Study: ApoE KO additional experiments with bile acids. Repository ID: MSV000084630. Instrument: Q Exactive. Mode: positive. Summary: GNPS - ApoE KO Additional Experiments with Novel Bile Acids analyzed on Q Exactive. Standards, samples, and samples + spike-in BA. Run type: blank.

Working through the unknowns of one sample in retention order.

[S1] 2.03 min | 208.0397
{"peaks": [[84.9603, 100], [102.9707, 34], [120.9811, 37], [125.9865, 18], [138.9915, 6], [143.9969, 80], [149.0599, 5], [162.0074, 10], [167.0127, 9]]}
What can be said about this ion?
Reads as calcium adduct ion (CaC7H10N3O2+).

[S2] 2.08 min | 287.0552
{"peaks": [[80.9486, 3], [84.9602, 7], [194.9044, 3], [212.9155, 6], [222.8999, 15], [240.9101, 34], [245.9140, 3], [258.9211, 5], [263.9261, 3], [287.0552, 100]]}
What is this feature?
Reads as inorganic or metal-containing ion.

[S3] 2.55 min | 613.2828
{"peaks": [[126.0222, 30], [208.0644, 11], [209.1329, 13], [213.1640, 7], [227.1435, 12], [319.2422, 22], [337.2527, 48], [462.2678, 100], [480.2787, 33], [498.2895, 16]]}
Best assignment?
Composition C26H49N2O10S2+; not identified further.

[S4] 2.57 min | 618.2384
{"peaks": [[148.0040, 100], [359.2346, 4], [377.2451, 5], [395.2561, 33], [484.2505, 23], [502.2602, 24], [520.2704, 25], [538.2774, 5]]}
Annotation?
Tentatively 3-Sulfocholyltaurine, CC(CCC(=O)NCCS(=O)(=O)O)C1CCC2C3C(O)CC4CC(OS(=O)(=O)O)CCC4(C)C3CC(O)C12C or a related isomer (C26H45NO10S2, [M+Na]+).
Structure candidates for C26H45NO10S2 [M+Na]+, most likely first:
- 3-Sulfocholyltaurine, CC(CCC(=O)NCCS(=O)(=O)O)C1CCC2C3C(O)CC4CC(OS(=O)(=O)O)CCC4(C)C3CC(O)C12C 0.14
- CC(CCC(=O)NCCS(=O)(=O)O)C1CCC2C3C(OS(=O)(=O)O)CC4CC(O)CCC4(C)C3CC(O)C12C 0.09
- CC(CCC(=O)NCCS(=O)(=O)O)C1CCC2C3C(OS(=O)(=O)O)C(O)C4CC(O)CCC4(C)C3CCC12C 0.07
- not listed 0.70
Peaks:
- 520.2704 = C26H43NNaO6S+ loss of H2O4S
- 484.2505 = C25H40O7S+•

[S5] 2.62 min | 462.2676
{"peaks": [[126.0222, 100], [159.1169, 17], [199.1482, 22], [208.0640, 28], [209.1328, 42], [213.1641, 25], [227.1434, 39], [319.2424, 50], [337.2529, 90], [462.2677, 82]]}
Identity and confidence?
Ion formula probably C26H40NO4S+.
Peaks:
- 462.2677 = C26H40NO4S+ (precursor)
- 337.2529 = C24H33O+
- 319.2424 = C24H31+
- 227.1434 = C16H19O+
- 213.1641 = C16H21+
- 209.1328 = C16H17+
- 208.0640 = C7H14NO4S+
- 199.1482 = C15H19+
- 159.1169 = C12H15+
- 126.0222 = C2H8NO3S+

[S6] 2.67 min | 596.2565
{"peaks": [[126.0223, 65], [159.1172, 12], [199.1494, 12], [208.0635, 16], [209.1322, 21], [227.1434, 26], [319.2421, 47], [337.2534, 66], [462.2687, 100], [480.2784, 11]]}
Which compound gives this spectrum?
Composition C26H46NO10S2+; not identified further.
Peaks:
- 337.2534 = C24H33O+
- 319.2421 = C24H31+
- 227.1434 = C16H19O+
- 209.1322 = C16H17+
- 208.0635 = C7H14NO4S+
- 199.1494 = C15H19+
- 159.1172 = C12H15+
- 126.0223 = C2H8NO3S+

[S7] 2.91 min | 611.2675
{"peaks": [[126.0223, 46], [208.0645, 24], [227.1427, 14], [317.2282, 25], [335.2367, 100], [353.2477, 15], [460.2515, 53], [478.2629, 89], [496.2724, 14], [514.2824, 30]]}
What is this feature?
C26H47N2O10S2+; most likely C26H43NO10S2 as [M+NH4]+. No structure assigned.
Structure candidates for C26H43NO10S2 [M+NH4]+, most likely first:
- CC(CCC(=O)NCCS(=O)(=O)O)C1CCC2C3C(=O)CC4CC(OS(=O)(=O)O)CCC4(C)C3CC(O)C12C (in silico) 0.12
- not listed 0.88
Peaks:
- 460.2515 = C23H40O7S+•
- 317.2282 = C24H29+
- 227.1427 = C16H19O+
- 208.0645 = C7H14NO4S+
- 126.0223 = C2H8NO3S+

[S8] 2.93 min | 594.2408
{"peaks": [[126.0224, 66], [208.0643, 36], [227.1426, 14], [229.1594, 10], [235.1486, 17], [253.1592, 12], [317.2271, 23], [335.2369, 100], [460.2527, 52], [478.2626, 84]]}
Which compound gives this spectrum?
C26H44NO10S2+; most likely C26H43NO10S2 as [M+H]+. No structure assigned.
Structure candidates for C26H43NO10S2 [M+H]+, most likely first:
- CC(CCC(=O)NCCS(=O)(=O)O)C1CCC2C3C(OS(=O)(=O)O)CC4CC(=O)CCC4(C)C3CC(O)C12C (in silico) 0.10
- CC(CCC(=O)NCCS(=O)(=O)O)C1CCC2C3C(=O)CC4CC(OS(=O)(=O)O)CCC4(C)C3CC(O)C12C (in silico) 0.04
- CC(CCC(=O)NCCS(=O)(=O)O)C1CCC2C3C(O)CC4CC(=O)CCC4(C)C3CC(OS(=O)(=O)O)C12C (in silico) 0.03
- not listed 0.83
Peaks:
- 335.2369 = C24H31O+
- 317.2271 = C24H29+
- 253.1592 = C18H21O+
- 235.1486 = C18H19+
- 229.1594 = C16H21O+
- 227.1426 = C16H19O+
- 208.0643 = C7H14NO4S+
- 126.0224 = C2H8NO3S+

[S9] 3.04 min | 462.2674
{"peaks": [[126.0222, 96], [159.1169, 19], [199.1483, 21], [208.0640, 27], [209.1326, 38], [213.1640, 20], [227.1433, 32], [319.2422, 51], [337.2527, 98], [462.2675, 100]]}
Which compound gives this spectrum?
Ion formula probably C26H40NO4S+.
Peaks:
- 462.2675 = C26H40NO4S+ (precursor)
- 337.2527 = C24H33O+
- 319.2422 = C24H31+
- 227.1433 = C16H19O+
- 213.1640 = C16H21+
- 209.1326 = C16H17+
- 208.0640 = C7H14NO4S+
- 199.1483 = C15H19+
- 159.1169 = C12H15+
- 126.0222 = C2H8NO3S+

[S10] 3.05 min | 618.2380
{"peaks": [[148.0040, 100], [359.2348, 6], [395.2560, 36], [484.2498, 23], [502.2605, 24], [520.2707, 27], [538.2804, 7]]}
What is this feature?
Tentatively 3-Sulfocholyltaurine, CC(CCC(=O)NCCS(=O)(=O)O)C1CCC2C3C(O)CC4CC(OS(=O)(=O)O)CCC4(C)C3CC(O)C12C or a related isomer (C26H45NO10S2, [M+Na]+).
Structure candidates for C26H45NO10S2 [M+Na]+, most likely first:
- 3-Sulfocholyltaurine, CC(CCC(=O)NCCS(=O)(=O)O)C1CCC2C3C(O)CC4CC(OS(=O)(=O)O)CCC4(C)C3CC(O)C12C 0.14
- CC(CCC(=O)NCCS(=O)(=O)O)C1CCC2C3C(OS(=O)(=O)O)CC4CC(O)CCC4(C)C3CC(O)C12C 0.09
- CC(CCC(=O)NCCS(=O)(=O)O)C1CCC2C3C(OS(=O)(=O)O)C(O)C4CC(O)CCC4(C)C3CCC12C 0.07
- not listed 0.70
Peaks:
- 538.2804 = C26H45NNaO7S+ loss of SO3
- 520.2707 = C26H43NNaO6S+ loss of H2O4S
- 502.2605 = C25H42O8S+•
- 484.2498 = C25H40O7S+•

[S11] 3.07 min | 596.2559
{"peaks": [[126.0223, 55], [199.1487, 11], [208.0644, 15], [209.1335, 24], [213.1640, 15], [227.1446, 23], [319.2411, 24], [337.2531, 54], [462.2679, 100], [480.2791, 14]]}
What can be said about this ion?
Composition C26H46NO10S2+; not identified further.
Peaks:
- 337.2531 = C24H33O+
- 213.1640 = C16H21+
- 209.1335 = C16H17+
- 208.0644 = C7H14NO4S+
- 199.1487 = C15H19+
- 126.0223 = C2H8NO3S+

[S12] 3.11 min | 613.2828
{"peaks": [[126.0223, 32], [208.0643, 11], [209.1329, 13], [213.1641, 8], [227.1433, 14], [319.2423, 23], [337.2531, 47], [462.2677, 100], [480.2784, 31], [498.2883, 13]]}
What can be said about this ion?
Composition C26H49N2O10S2+; not identified further. Likely class: Steroids and steroid derivatives.
Peaks:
- 227.1433 = C16H19O+
- 213.1641 = C16H21+
- 208.0643 = C7H14NO4S+
- 126.0223 = C2H8NO3S+

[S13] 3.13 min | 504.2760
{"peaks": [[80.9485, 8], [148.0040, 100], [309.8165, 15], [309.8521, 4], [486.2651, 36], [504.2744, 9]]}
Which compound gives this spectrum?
C26H43NNaO5S+; most likely C26H43NO5S as [M+Na]+. No structure assigned. Likely class: Steroids and steroid derivatives.
Peaks:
- 504.2744 = C26H43NNaO5S+ (precursor)
- 486.2651 = C26H41NNaO4S+ loss of H2O

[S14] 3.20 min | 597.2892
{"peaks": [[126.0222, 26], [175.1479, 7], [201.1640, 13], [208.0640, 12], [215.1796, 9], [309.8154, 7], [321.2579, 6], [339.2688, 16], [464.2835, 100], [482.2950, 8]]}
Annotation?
Composition C26H49N2O9S2+; not identified further.

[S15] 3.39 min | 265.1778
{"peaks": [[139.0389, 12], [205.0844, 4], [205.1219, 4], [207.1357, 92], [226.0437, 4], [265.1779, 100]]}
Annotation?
Ion formula probably C14H26NaO3+.
Peaks:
- 265.1779 = C14H26NaO3+ (precursor)
- 207.1357 = C11H20NaO2+ loss of C3H6O

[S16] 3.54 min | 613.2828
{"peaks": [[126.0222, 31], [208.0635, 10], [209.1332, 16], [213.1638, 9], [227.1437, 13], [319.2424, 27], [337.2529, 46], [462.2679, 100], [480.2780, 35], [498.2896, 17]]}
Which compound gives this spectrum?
Composition C26H49N2O10S2+; not identified further.
Peaks:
- 227.1437 = C16H19O+
- 213.1638 = C16H21+
- 126.0222 = C2H8NO3S+

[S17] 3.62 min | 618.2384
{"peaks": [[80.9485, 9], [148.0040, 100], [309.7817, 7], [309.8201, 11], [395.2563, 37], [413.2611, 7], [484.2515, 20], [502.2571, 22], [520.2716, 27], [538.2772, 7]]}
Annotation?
Tentatively 3-Sulfocholyltaurine, CC(CCC(=O)NCCS(=O)(=O)O)C1CCC2C3C(O)CC4CC(OS(=O)(=O)O)CCC4(C)C3CC(O)C12C or a related isomer (C26H45NO10S2, [M+Na]+).
Structure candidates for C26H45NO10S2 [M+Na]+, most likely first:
- 3-Sulfocholyltaurine, CC(CCC(=O)NCCS(=O)(=O)O)C1CCC2C3C(O)CC4CC(OS(=O)(=O)O)CCC4(C)C3CC(O)C12C 0.14
- CC(CCC(=O)NCCS(=O)(=O)O)C1CCC2C3C(OS(=O)(=O)O)CC4CC(O)CCC4(C)C3CC(O)C12C 0.09
- CC(CCC(=O)NCCS(=O)(=O)O)C1CCC2C3C(OS(=O)(=O)O)C(O)C4CC(O)CCC4(C)C3CCC12C 0.07
- not listed 0.70
Peaks:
- 520.2716 = C26H43NNaO6S+ loss of H2O4S
- 484.2515 = C22H39NNaO9+

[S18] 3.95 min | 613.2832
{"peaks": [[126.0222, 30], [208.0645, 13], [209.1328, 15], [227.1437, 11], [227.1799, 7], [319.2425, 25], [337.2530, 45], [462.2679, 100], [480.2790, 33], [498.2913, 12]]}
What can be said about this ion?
Composition C26H49N2O10S2+; not identified further.
Peaks:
- 498.2913 = C23H48NO6S2+
- 227.1799 = C17H23+
- 227.1437 = C16H19O+
- 208.0645 = C7H14NO4S+
- 126.0222 = C2H8NO3S+

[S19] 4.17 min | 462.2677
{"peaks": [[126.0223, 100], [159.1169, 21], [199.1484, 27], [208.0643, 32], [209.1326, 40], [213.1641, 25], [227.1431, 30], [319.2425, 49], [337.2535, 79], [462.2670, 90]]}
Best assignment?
Ion formula probably C26H40NO4S+.
Peaks:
- 462.2670 = C26H40NO4S+ (precursor)
- 337.2535 = C24H33O+
- 319.2425 = C24H31+
- 227.1431 = C16H19O+
- 213.1641 = C16H21+
- 209.1326 = C16H17+
- 208.0643 = C7H14NO4S+
- 199.1484 = C15H19+
- 159.1169 = C12H15+
- 126.0223 = C2H8NO3S+

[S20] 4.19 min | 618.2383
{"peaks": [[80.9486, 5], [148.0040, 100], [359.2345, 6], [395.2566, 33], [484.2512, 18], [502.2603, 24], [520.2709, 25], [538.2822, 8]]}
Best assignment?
Tentatively 3-Sulfocholyltaurine, CC(CCC(=O)NCCS(=O)(=O)O)C1CCC2C3C(O)CC4CC(OS(=O)(=O)O)CCC4(C)C3CC(O)C12C or a related isomer (C26H45NO10S2, [M+Na]+).
Structure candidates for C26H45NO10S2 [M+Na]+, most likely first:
- 3-Sulfocholyltaurine, CC(CCC(=O)NCCS(=O)(=O)O)C1CCC2C3C(O)CC4CC(OS(=O)(=O)O)CCC4(C)C3CC(O)C12C 0.14
- CC(CCC(=O)NCCS(=O)(=O)O)C1CCC2C3C(OS(=O)(=O)O)CC4CC(O)CCC4(C)C3CC(O)C12C 0.09
- CC(CCC(=O)NCCS(=O)(=O)O)C1CCC2C3C(OS(=O)(=O)O)C(O)C4CC(O)CCC4(C)C3CCC12C 0.07
- not listed 0.70
Peaks:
- 538.2822 = C26H45NNaO7S+ loss of SO3
- 520.2709 = C26H43NNaO6S+ loss of H2O4S
- 502.2603 = C25H42O8S+•
- 484.2512 = C22H39NNaO9+

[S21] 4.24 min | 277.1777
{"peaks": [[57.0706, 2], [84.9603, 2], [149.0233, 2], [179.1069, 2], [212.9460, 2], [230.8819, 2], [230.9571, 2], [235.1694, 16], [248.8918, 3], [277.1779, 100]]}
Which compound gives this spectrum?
Ion formula probably C15H26NaO3+. This ion alone may not settle the call.
Peaks:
- 277.1779 = C15H26NaO3+ (precursor)
- 235.1694 = C15H23O2+ loss of H3NaO
- 179.1069 = C11H15O2+ loss of C4H11NaO
- 57.0706 = C4H9+

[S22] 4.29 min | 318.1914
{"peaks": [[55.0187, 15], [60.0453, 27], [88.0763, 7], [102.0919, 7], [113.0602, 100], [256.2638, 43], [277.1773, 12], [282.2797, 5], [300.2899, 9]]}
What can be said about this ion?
Ion formula probably C15H28NO6+.
Structure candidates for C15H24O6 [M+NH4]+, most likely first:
- 2-[2-(2-prop-2-enoyloxypropoxy)propoxy]propyl prop-2-enoate, C=CC(=O)OCC(C)OCC(C)OCC(C)OC(=O)C=C 0.12
- C=CC(=O)OC(C)COCC(C)OCC(C)OC(=O)C=C 0.05
- not listed 0.83
Peaks:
- 113.0602 = C6H9O2+
- 102.0919 = C5H12NO+
- 88.0763 = C4H10NO+
- 60.0453 = C2H6NO+
- 55.0187 = C3H3O+

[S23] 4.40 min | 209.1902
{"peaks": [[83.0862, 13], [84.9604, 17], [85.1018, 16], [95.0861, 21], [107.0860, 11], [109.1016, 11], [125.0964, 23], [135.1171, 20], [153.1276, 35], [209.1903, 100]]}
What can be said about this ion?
Composition C14H25O+; not identified further.
Structure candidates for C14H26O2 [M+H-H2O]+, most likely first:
- 2,4,7,9-Tetramethyl-5-decyne-4,7-diol, CC(C)CC(C)(O)C#CC(C)(O)CC(C)C 0.30
- not listed 0.70
Peaks:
- 209.1903 = C14H25O+ (precursor)
- 153.1276 = C10H17O+ loss of C4H8
- 135.1171 = C10H15+ loss of C4H10O
- 125.0964 = C8H13O+ loss of C6H12
- 109.1016 = C8H13+
- 107.0860 = C8H11+
- 95.0861 = C7H11+
- 85.1018 = C6H13+
- 83.0862 = C6H11+

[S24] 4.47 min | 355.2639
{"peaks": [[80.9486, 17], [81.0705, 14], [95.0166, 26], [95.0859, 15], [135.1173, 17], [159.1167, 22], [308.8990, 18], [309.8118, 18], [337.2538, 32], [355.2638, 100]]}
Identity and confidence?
Tentatively CC(CCC(=O)O)C1CCC2C3CC(=O)C4CC(O)CCC4(C)C3CCC12C or a related isomer (C24H38O4, [M+H-2H2O]+).
Structure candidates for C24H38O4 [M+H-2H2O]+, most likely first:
- CC(CCC(=O)O)C1CCC2C3CC(=O)C4CC(O)CCC4(C)C3CCC12C 0.22
- 3a,7k-chenodeoxy-cholic-acid, CC(CCC(=O)O)C1CCC2C3C(=O)CC4CC(O)CCC4(C)C3CCC12C 0.07
- 3beta-Hydroxy-11-oxo-5beta-cholan-24-oic Acid, CC(CCC(=O)O)C1CCC2C3CCC4CC(O)CCC4(C)C3C(=O)CC12C 0.04
- not listed 0.67
Peaks:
- 355.2638 = C24H35O2+ (precursor)
- 337.2538 = C24H33O+ loss of H2O
- 159.1167 = C12H15+
- 135.1173 = C10H15+
- 95.0859 = C7H11+
- 81.0705 = C6H9+

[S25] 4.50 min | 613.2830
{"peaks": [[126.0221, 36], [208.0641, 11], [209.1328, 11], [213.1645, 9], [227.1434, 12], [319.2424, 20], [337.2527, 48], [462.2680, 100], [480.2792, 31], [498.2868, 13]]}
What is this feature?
Composition C26H49N2O10S2+; not identified further.
Peaks:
- 227.1434 = C16H19O+
- 213.1645 = C16H21+
- 208.0641 = C7H14NO4S+
- 126.0221 = C2H8NO3S+

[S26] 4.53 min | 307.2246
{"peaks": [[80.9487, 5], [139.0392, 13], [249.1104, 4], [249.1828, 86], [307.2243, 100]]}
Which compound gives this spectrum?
Ion formula probably C17H32NaO3+.
Peaks:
- 307.2243 = C17H32NaO3+ (precursor)
- 249.1828 = C14H26NaO2+ loss of C3H6O

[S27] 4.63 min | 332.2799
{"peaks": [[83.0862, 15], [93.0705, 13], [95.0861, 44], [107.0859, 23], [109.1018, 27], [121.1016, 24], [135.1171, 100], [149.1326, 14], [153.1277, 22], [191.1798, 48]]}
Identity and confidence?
C18H38NO4+; most likely C18H34O4 as [M+NH4]+. No structure assigned.
Structure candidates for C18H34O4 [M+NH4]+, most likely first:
- CC(C)CC(C)(C#CC(C)(CC(C)C)OCCO)OCCO 0.29
- not listed 0.71
Peaks:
- 153.1277 = C10H17O+
- 149.1326 = C11H17+
- 135.1171 = C10H15+
- 121.1016 = C9H13+
- 109.1018 = C8H13+
- 107.0859 = C8H11+
- 95.0861 = C7H11+
- 93.0705 = C7H9+
- 83.0862 = C6H11+

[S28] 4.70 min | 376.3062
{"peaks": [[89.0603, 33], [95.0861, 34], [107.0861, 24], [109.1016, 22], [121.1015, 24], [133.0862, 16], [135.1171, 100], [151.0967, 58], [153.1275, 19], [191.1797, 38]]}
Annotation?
C20H42NO5+; most likely C20H38O5 as [M+NH4]+. No structure assigned.
Peaks:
- 191.1797 = C14H23+
- 153.1275 = C10H17O+
- 151.0967 = C6H15O4+
- 135.1171 = C10H15+
- 121.1015 = C9H13+
- 109.1016 = C8H13+
- 107.0861 = C8H11+
- 95.0861 = C7H11+

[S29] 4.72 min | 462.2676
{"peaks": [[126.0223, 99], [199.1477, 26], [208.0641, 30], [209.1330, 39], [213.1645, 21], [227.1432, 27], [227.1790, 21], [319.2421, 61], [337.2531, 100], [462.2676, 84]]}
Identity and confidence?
Ion formula probably C26H40NO4S+.
Peaks:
- 462.2676 = C26H40NO4S+ (precursor)
- 337.2531 = C24H33O+
- 319.2421 = C24H31+
- 227.1790 = C17H23+
- 227.1432 = C16H19O+
- 213.1645 = C16H21+
- 209.1330 = C16H17+
- 208.0641 = C7H14NO4S+
- 199.1477 = C15H19+
- 126.0223 = C2H8NO3S+

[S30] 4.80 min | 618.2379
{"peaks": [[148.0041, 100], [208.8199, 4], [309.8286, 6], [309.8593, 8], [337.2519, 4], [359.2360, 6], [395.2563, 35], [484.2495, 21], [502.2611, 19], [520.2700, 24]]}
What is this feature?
Tentatively 3-Sulfocholyltaurine, CC(CCC(=O)NCCS(=O)(=O)O)C1CCC2C3C(O)CC4CC(OS(=O)(=O)O)CCC4(C)C3CC(O)C12C or a related isomer (C26H45NO10S2, [M+Na]+). Likely class: Steroids and steroid derivatives.
Structure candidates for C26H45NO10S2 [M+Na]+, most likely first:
- 3-Sulfocholyltaurine, CC(CCC(=O)NCCS(=O)(=O)O)C1CCC2C3C(O)CC4CC(OS(=O)(=O)O)CCC4(C)C3CC(O)C12C 0.14
- CC(CCC(=O)NCCS(=O)(=O)O)C1CCC2C3C(OS(=O)(=O)O)CC4CC(O)CCC4(C)C3CC(O)C12C 0.09
- CC(CCC(=O)NCCS(=O)(=O)O)C1CCC2C3C(OS(=O)(=O)O)C(O)C4CC(O)CCC4(C)C3CCC12C 0.07
- not listed 0.70
Peaks:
- 520.2700 = C26H43NNaO6S+ loss of H2O4S
- 502.2611 = C25H42O8S+•
- 337.2519 = C22H34NaO+

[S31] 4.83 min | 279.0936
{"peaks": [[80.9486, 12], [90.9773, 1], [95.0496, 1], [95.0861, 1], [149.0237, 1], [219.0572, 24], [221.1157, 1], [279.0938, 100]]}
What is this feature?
Ion formula probably C18H16OP+.

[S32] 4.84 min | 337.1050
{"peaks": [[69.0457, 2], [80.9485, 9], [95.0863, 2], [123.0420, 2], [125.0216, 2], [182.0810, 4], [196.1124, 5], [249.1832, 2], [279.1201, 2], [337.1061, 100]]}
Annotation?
C18H18NaO5+; most likely C18H18O5 as [M+Na]+. No structure assigned.

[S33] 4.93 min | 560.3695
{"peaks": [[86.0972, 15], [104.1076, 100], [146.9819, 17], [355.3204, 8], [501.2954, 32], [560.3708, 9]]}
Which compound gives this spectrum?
Tentatively the lipid LPC 19:0 (C27H56NO7P, [M+Na]+).
Peaks:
- 560.3708 = C27H56NNaO7P+ (precursor)
- 501.2954 = C24H47NaO7P+ loss of C3H9N
- 355.3204 = C22H43O3+
- 146.9819 = C2H5NaO4P+
- 104.1076 = C5H14NO+
- 86.0972 = C5H12N+

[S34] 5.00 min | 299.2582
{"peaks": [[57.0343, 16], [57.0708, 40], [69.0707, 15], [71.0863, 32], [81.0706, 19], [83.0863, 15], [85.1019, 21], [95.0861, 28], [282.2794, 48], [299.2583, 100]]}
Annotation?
Composition C18H35O3+; not identified further.
Peaks:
- 299.2583 = C18H35O3+ (precursor)
- 95.0861 = C7H11+
- 85.1019 = C6H13+
- 83.0863 = C6H11+
- 81.0706 = C6H9+
- 71.0863 = C5H11+
- 69.0707 = C5H9+
- 57.0708 = C4H9+
- 57.0343 = C3H5O+
